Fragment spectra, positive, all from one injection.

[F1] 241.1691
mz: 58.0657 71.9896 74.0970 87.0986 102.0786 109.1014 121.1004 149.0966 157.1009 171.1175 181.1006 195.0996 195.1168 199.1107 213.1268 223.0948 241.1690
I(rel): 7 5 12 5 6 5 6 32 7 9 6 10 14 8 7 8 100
Small ions: 171.1175 C13H15+, 109.1014 C8H13+, 74.0970 C4H12N+, 58.0657 C3H8N+. No confident formula. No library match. Elutes at 7.7 min.

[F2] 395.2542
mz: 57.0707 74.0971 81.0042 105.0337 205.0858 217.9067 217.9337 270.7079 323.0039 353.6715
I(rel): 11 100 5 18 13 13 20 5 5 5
Tentative composition C21H35N2O5+. Elutes at 7.9 min.
Annotated peaks: 205.0858 = C12H13O3+ | 105.0337 = C7H5O+ | 74.0971 = C4H12N+ | 57.0707 = C4H9+

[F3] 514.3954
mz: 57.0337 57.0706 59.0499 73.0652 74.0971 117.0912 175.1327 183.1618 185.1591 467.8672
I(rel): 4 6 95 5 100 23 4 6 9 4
Small ions: 117.0912 C6H13O2+, 74.0971 C4H12N+, 73.0652 C4H9O+. No confident formula. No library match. Elutes at 8.1 min.

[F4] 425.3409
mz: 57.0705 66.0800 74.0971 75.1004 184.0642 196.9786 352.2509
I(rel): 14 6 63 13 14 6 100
Small ions: 74.0971 C4H12N+, 57.0705 C4H9+. No confident formula. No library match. Elutes at 8.1 min.

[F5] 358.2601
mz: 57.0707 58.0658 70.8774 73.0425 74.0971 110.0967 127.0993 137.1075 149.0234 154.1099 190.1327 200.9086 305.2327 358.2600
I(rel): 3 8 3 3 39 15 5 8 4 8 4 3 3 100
Small ions: 149.0234 C8H5O3+, 137.1075 C8H13N2+, 110.0967 C7H12N+, 74.0971 C4H12N+, 58.0658 C3H8N+. Tentative formulas, best first: C20H32N5O+ 0.18. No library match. Elutes at 8.2 min.

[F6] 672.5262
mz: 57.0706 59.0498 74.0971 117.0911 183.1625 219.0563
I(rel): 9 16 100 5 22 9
Small ions: 74.0971 C4H12N+, 59.0498 C3H7O+. No confident formula. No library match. Elutes at 8.2 min.

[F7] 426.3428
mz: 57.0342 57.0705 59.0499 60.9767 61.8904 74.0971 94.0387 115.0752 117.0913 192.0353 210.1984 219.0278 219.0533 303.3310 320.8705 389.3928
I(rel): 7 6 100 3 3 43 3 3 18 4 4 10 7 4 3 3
Small ions: 117.0913 C6H13O2+, 74.0971 C4H12N+, 57.0705 C4H9+. No confident formula. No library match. Elutes at 8.5 min.

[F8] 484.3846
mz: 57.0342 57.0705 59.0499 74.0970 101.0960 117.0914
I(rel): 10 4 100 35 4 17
Tentative composition C24H54NO8+. The call may need more than this one scan. Elutes at 9.2 min.
Annotated peaks: 117.0914 = C6H13O2+ | 101.0960 = C6H13O+ | 59.0499 = C3H7O+ | 57.0342 = C3H5O+

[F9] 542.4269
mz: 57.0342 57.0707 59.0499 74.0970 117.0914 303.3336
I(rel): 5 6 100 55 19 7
Small ions: 117.0914 C6H13O2+, 74.0970 C4H12N+. No confident formula. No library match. Elutes at 9.7 min.

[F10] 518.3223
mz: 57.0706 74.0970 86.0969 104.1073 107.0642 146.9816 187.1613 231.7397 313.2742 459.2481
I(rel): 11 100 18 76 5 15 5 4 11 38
A weak lead: LPC 16:0, C24H50NO7P, [M+Na]+. Elutes at 9.8 min.
Annotated peaks: 459.2481 = C21H41NaO7P+ | 313.2742 = C19H37O3+ | 146.9816 = C2H5NaO4P+ | 104.1073 = C5H14NO+ | 86.0969 = C5H12N+ | 74.0970 = C4H12N+ | 57.0706 = C4H9+

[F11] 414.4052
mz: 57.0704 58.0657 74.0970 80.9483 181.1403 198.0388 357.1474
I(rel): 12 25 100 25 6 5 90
Small ions: 74.0970 C4H12N+, 58.0657 C3H8N+, 57.0704 C4H9+. No confident formula. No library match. Elutes at 10.6 min.

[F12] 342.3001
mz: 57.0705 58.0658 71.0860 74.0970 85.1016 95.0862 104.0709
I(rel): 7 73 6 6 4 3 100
Ion C20H40NO3+, likely [M+H]+ of C20H39NO3; structure open. Elutes at 10.8 min.
Annotated peaks: 104.0709 = C4H10NO2+ | 74.0970 = C4H12N+ | 71.0860 = C5H11+ | 58.0658 = C3H8N+ | 57.0705 = C4H9+

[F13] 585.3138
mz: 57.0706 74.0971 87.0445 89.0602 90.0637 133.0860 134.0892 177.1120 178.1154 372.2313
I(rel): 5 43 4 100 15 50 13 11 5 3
Small ions: 133.0860 C6H13O3+, 89.0602 C4H9O2+, 74.0971 C4H12N+. Possible markers: 133.0860 (polyethylene glycol unit), 89.0602 (polyethylene glycol unit). No confident formula. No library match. Elutes at 10.8 min.

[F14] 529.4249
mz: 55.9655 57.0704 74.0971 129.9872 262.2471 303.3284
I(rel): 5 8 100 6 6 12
Small ions: 74.0971 C4H12N+, 57.0704 C4H9+. No confident formula. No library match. Elutes at 11.7 min.

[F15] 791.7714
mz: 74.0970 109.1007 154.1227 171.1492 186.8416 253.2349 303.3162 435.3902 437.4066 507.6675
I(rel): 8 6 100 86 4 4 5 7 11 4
Small ions: 171.1492 C9H19N2O+, 154.1227 C9H16NO+, 74.0970 C4H12N+. No confident formula. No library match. Elutes at 11.9 min.

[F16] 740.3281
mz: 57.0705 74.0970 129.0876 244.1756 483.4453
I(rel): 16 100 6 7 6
Small ions: 74.0970 C4H12N+, 57.0705 C4H9+. No confident formula. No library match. Elutes at 12.0 min.

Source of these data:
Source given for the study: environmental samples
Instrument: Q Exactive
Study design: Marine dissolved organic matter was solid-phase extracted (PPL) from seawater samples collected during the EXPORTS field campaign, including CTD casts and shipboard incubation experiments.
Setting: CTD cast seawater
Method: LC-MS/MS positive mode, Q Exactive
Material: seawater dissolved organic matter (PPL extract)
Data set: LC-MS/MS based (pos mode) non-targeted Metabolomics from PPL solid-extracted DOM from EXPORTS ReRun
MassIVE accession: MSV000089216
